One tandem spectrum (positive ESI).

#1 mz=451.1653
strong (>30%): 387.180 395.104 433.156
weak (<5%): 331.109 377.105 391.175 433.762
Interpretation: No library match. Candidate ion formulas, none certain: C20H27N4O6S+ 0.46. Losses from the precursor: H2O to 433.156, C4H8 to 395.104. Retention 3.7 min.

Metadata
MS platform: LTQ Velos ETD
Method: lipidomics LC-MS/MS positive mode
Run type: pooled QC
Title: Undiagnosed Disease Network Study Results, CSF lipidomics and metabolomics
